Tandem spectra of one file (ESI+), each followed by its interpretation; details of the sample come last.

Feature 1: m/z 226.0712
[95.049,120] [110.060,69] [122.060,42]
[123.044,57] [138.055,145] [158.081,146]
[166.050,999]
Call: [M+H]+ of C10H11NO5; best candidate, uncertain: HDMBOA, COc1ccc2c(c1)OC(O)C(=O)N2OC. Elutes at 2.7 min.
Ranked candidates for C10H11NO5 [M+H]+: HDMBOA, COc1ccc2c(c1)OC(O)C(=O)N2OC, p=0.65; COC(=O)C(=O)Nc1cc(OC)ccc1O (in silico), p=0.03; not listed, p=0.32
Fragment ions: 166.050 = C8H8NO3+ loss of C2H4O2; 138.055 = C7H8NO2+ loss of C3H4O3; 123.044 = C7H7O2+; 122.060 = C7H8NO+; 110.060 = C6H8NO+; 95.049 = C6H7O+

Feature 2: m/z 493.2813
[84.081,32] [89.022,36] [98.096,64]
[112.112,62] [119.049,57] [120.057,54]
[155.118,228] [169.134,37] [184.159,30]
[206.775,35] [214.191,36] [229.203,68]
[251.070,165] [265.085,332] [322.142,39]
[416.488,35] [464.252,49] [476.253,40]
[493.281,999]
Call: [M+H]+ of C28H36N4O4; a weak lead is O=C1C2c3cc(ccc3OC2c2ccc(O)cc2)C2CC(O)=NCCCN1CCCCNCCCN2 or something close to it. Elutes at 2.7 min.
Ranked candidates for C28H36N4O4 [M+H]+: O=C1C2c3cc(ccc3OC2c2ccc(O)cc2)C2CC(O)=NCCCN1CCCCNCCCN2, p=0.35; O=C1CC2NCCCNCCCCN(CCCN1)C(=O)C=Cc1ccc(O)c(c1)Oc1ccc2cc1, p=0.12; O=C1CC2NCCCNCCCCN(CCCN1)C(=O)C1c3c(cccc32)OC1c1ccc(O)cc1, p=0.11; O=C1CC2NCCCCNCCCN(CCCN1)C(=O)C1c3cc2ccc3OC1c1ccc(O)cc1, p=0.06; not listed, p=0.36
Fragment ions: 493.281 = C28H37N4O4+ (precursor); 476.253 = C28H34N3O4+ loss of NH3; 464.252 = C27H34N3O4+ loss of CH3N; 265.085 = C17H13O3+; 251.070 = C16H11O3+; 229.203 = C11H25N4O+; 214.191 = C11H24N3O+; 169.134 = C9H17N2O+; 155.118 = C8H15N2O+; 120.057 = C8H8O+•; 119.049 = C8H7O+; 112.112 = C7H14N+; 98.096 = C6H12N+; 84.081 = C5H10N+

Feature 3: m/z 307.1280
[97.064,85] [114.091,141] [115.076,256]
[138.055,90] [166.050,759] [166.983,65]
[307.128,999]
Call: Candidate ion formulas, none certain: C15H19N2O5+ (90% of fragment height). Low-mass fragments fit 138.055 C7H8NO2+, 115.076 C6H11O2+, 114.091 C6H12NO+. Elutes at 2.8 min.

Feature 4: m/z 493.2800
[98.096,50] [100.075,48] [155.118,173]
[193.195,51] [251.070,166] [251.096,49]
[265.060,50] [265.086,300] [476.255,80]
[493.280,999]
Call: [M+H]+ of C28H36N4O4; a weak lead is O=C1C2c3cc(ccc3OC2c2ccc(O)cc2)C2CC(O)=NCCCN1CCCCNCCCN2 or something close to it. Elutes at 2.8 min.
Ranked candidates for C28H36N4O4 [M+H]+: O=C1C2c3cc(ccc3OC2c2ccc(O)cc2)C2CC(O)=NCCCN1CCCCNCCCN2, p=0.34; O=C1CC2NCCCNCCCCN(CCCN1)C(=O)C=Cc1ccc(O)c(c1)Oc1ccc2cc1, p=0.12; O=C1CC2NCCCNCCCCN(CCCN1)C(=O)C1c3c(cccc32)OC1c1ccc(O)cc1, p=0.11; O=C1CC2NCCCCNCCCN(CCCN1)C(=O)C1c3cc2ccc3OC1c1ccc(O)cc1, p=0.06; not listed, p=0.37
Fragment ions: 493.280 = C28H37N4O4+ (precursor); 476.255 = C28H34N3O4+ loss of NH3; 265.086 = C17H13O3+; 265.060 = C15H9N2O3+; 251.070 = C16H11O3+; 193.195 = C14H25+; 155.118 = C8H15N2O+; 100.075 = C5H10NO+; 98.096 = C6H12N+

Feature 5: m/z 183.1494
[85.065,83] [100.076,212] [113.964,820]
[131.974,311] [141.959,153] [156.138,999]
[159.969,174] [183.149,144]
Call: Ion formula C10H19N2O+; adduct and structure open. This scan alone may not settle the call. Much of the strong signal is not assigned to this ion. Elutes at 2.9 min.

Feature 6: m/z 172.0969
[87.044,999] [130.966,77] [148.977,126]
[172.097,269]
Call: Tentative composition C8H14NO3+. This scan alone may not settle the call. Elutes at 2.9 min.
Fragment ions: 172.097 = C8H14NO3+ (precursor); 87.044 = C4H7O2+ loss of C4H7NO

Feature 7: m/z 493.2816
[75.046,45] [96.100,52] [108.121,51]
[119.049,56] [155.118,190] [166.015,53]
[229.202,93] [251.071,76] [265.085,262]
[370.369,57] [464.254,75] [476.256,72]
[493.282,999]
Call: [M+H]+ of C28H36N4O4; a weak lead is O=C1C2c3cc(ccc3OC2c2ccc(O)cc2)C2CC(O)=NCCCN1CCCCNCCCN2 or something close to it. Elutes at 2.9 min.
Ranked candidates for C28H36N4O4 [M+H]+: O=C1C2c3cc(ccc3OC2c2ccc(O)cc2)C2CC(O)=NCCCN1CCCCNCCCN2, p=0.34; O=C1CC2NCCCNCCCCN(CCCN1)C(=O)C=Cc1ccc(O)c(c1)Oc1ccc2cc1, p=0.12; O=C1CC2NCCCNCCCCN(CCCN1)C(=O)C1c3c(cccc32)OC1c1ccc(O)cc1, p=0.11; O=C1CC2NCCCCNCCCN(CCCN1)C(=O)C1c3cc2ccc3OC1c1ccc(O)cc1, p=0.06; not listed, p=0.37
Fragment ions: 493.282 = C28H37N4O4+ (precursor); 476.256 = C28H34N3O4+ loss of NH3; 464.254 = C27H34N3O4+ loss of CH3N; 265.085 = C17H13O3+; 251.071 = C16H11O3+; 229.202 = C11H25N4O+; 155.118 = C8H15N2O+; 119.049 = C8H7O+

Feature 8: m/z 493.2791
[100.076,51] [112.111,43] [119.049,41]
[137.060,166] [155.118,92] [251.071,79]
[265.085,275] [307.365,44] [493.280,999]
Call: [M+H]+ of C28H36N4O4; a weak lead is O=C1C2c3cc(ccc3OC2c2ccc(O)cc2)C2CC(O)=NCCCN1CCCCNCCCN2 or something close to it. This scan alone may not settle the call. Elutes at 3.0 min.
Ranked candidates for C28H36N4O4 [M+H]+: O=C1C2c3cc(ccc3OC2c2ccc(O)cc2)C2CC(O)=NCCCN1CCCCNCCCN2, p=0.30; O=C1CC2NCCCCNCCCN(CCCN1)C(=O)C1c3cc2ccc3OC1c1ccc(O)cc1, p=0.07; O=C1CC2NCCCNCCCCN(CCCN1)C(=O)C=Cc1ccc(O)c(c1)Oc1ccc2cc1, p=0.06; O=C1CC2NCCCNCCCCN(CCCN1)C(=O)C1c3c(cccc32)OC1c1ccc(O)cc1, p=0.05; not listed, p=0.52
Fragment ions: 493.280 = C28H37N4O4+ (precursor); 265.085 = C17H13O3+; 251.071 = C16H11O3+; 155.118 = C8H15N2O+; 137.060 = C8H9O2+; 119.049 = C8H7O+; 112.111 = C7H14N+; 100.076 = C5H10NO+

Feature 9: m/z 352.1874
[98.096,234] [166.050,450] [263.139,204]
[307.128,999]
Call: Tentative composition C20H27NNaO3+. This ion alone may not settle the call. Elutes at 3.0 min.

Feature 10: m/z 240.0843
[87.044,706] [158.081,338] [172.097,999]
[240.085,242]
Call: Tentative composition C9H15NNaO5+. This ion alone may not settle the call. Elutes at 3.0 min.
Fragment ions: 240.085 = C9H15NNaO5+ (precursor); 172.097 = C8H14NO3+ loss of CHNaO2; 158.081 = C7H12NO3+ loss of C2H3NaO2; 87.044 = C4H7O2+

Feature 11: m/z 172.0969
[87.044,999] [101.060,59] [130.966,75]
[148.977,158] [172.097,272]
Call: Tentative composition C8H14NO3+. This scan alone may not settle the call. Elutes at 3.0 min.
Fragment ions: 172.097 = C8H14NO3+ (precursor); 101.060 = C5H9O2+ loss of C3H5NO; 87.044 = C4H7O2+ loss of C4H7NO

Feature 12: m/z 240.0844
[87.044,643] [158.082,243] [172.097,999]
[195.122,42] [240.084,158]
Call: Tentative composition C9H15NNaO5+. This ion alone may not settle the call. Elutes at 3.1 min.
Fragment ions: 240.084 = C9H15NNaO5+ (precursor); 172.097 = C8H14NO3+ loss of CHNaO2; 158.082 = C7H12NO3+ loss of C2H3NaO2; 87.044 = C4H7O2+

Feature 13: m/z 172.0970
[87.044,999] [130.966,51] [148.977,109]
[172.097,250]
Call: Tentative composition C8H14NO3+. This scan alone may not settle the call. Elutes at 3.1 min.
Fragment ions: 172.097 = C8H14NO3+ (precursor); 87.044 = C4H7O2+ loss of C4H7NO

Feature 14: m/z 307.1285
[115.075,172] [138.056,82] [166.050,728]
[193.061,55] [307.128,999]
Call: Candidate ion formulas, none certain: C15H19N2O5+ (89% of fragment height). If right, neutral C15H18N2O5, [M+H]+. If C15H19N2O5+: fragment formulas: 193.061 C9H9N2O3+, 166.050 C8H8NO3+, 138.056 C7H8NO2+, 115.075 C6H11O2+. Elutes at 3.1 min.

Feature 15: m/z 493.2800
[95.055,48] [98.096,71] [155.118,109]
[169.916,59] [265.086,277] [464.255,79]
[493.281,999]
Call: Ion C28H37N4O4+, likely [M+H]+ of C28H36N4O4; structure open. Elutes at 3.1 min.
Ranked candidates for C28H36N4O4 [M+H]+: O=C1C2c3cc(ccc3OC2c2ccc(O)cc2)C2CC(O)=NCCCN1CCCCNCCCN2, p=0.07; O=C1CC2NCCCNCCCCN(CCCN1)C(=O)C1c3c(cccc32)OC1c1ccc(O)cc1, p=0.04; not listed, p=0.89
Fragment ions: 493.281 = C28H37N4O4+ (precursor); 464.255 = C27H34N3O4+ loss of CH3N; 265.086 = C17H13O3+; 155.118 = C8H15N2O+; 98.096 = C6H12N+

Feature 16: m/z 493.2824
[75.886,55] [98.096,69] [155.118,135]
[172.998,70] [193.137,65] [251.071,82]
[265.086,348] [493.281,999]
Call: [M+H]+ of C28H36N4O4; a weak lead is O=C1C2c3cc(ccc3OC2c2ccc(O)cc2)C2CC(O)=NCCCN1CCCCNCCCN2 or something close to it. This scan alone may not settle the call. Elutes at 3.2 min.
Ranked candidates for C28H36N4O4 [M+H]+: O=C1C2c3cc(ccc3OC2c2ccc(O)cc2)C2CC(O)=NCCCN1CCCCNCCCN2, p=0.30; O=C1CC2NCCCCNCCCN(CCCN1)C(=O)C1c3cc2ccc3OC1c1ccc(O)cc1, p=0.07; O=C1CC2NCCCNCCCCN(CCCN1)C(=O)C=Cc1ccc(O)c(c1)Oc1ccc2cc1, p=0.06; O=C1CC2NCCCNCCCCN(CCCN1)C(=O)C1c3c(cccc32)OC1c1ccc(O)cc1, p=0.05; not listed, p=0.52
Fragment ions: 493.281 = C28H37N4O4+ (precursor); 265.086 = C17H13O3+; 251.071 = C16H11O3+; 155.118 = C8H15N2O+; 98.096 = C6H12N+

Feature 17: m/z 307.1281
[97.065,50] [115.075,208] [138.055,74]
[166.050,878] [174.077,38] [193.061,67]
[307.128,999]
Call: Tentative composition C15H19N2O5+. This ion alone may not settle the call. Elutes at 3.2 min.
Fragment ions: 307.128 = C15H19N2O5+ (precursor); 193.061 = C9H9N2O3+; 166.050 = C8H8NO3+; 138.055 = C7H8NO2+; 115.075 = C6H11O2+; 97.065 = C6H9O+

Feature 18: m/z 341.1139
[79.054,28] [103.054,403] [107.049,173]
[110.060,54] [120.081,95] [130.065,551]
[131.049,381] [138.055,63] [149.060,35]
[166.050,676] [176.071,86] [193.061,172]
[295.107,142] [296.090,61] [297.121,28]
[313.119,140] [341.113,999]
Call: Tentative composition C18H17N2O5+. Elutes at 3.2 min.
Fragment ions: 341.113 = C18H17N2O5+ (precursor); 313.119 = C17H17N2O4+ loss of CO; 296.090 = C17H14NO4+ loss of CH3NO; 295.107 = C17H15N2O3+ loss of CH2O2; 193.061 = C9H9N2O3+; 176.071 = C10H10NO2+; 166.050 = C8H8NO3+; 149.060 = C9H9O2+; 138.055 = C7H8NO2+; 131.049 = C9H7O+; 130.065 = C9H8N+; 120.081 = C8H10N+; 110.060 = C6H8NO+; 107.049 = C7H7O+; 103.054 = C8H7+; 79.054 = C6H7+

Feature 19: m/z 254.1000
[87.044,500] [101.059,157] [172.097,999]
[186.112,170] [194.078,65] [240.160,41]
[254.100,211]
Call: [M+Na]+ of C10H17NO5; best candidate, uncertain: 2-[acetyl(2-acetyloxyethyl)amino]ethyl acetate, CC(=O)OCCN(CCOC(C)=O)C(C)=O. Likely class: Carboxylic acids and derivatives. Elutes at 3.3 min.
Ranked candidates for C10H17NO5 [M+Na]+: 2-[acetyl(2-acetyloxyethyl)amino]ethyl acetate, CC(=O)OCCN(CCOC(C)=O)C(C)=O, p=0.65; not listed, p=0.35
Fragment ions: 254.100 = C10H17NNaO5+ (precursor); 194.078 = C8H13NNaO3+ loss of C2H4O2; 186.112 = C9H16NO3+ loss of CHNaO2; 172.097 = C8H14NO3+ loss of C2H3NaO2; 101.059 = C5H9O2+; 87.044 = C4H7O2+

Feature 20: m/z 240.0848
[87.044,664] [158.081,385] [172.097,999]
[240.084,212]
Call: Low-mass fragments fit 172.097 C8H14NO3+, 158.081 C7H12NO3+, 87.044 C4H7O2+. Elutes at 3.3 min.

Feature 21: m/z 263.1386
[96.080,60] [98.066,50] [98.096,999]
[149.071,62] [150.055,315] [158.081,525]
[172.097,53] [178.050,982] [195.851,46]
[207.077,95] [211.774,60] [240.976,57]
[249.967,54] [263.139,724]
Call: Ion C14H19N2O3+, likely [M+H]+ of C14H18N2O3; structure open. This scan alone may not settle the call. Elutes at 3.3 min.
Fragment ions: 263.139 = C14H19N2O3+ (precursor); 207.077 = C10H11N2O3+ loss of C4H8; 178.050 = C9H8NO3+ loss of C5H11N; 172.097 = C8H14NO3+ loss of C6H5N; 158.081 = C7H12NO3+; 150.055 = C8H8NO2+; 149.071 = C8H9N2O+; 98.096 = C6H12N+; 96.080 = C6H10N+

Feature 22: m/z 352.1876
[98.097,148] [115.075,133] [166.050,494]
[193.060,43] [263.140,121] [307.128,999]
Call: Tentative composition C20H27NNaO3+. This ion alone may not settle the call. Elutes at 3.3 min.

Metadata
Species: Zea mays, Bacillus subtilis
Instrument: Q-Exactive
Preparation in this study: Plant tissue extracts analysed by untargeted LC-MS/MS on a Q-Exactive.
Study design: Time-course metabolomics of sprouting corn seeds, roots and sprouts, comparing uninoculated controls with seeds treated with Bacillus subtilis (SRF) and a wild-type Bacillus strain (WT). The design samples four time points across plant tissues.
Material: root
Time: time point T1
Project: Corn Time Laps II
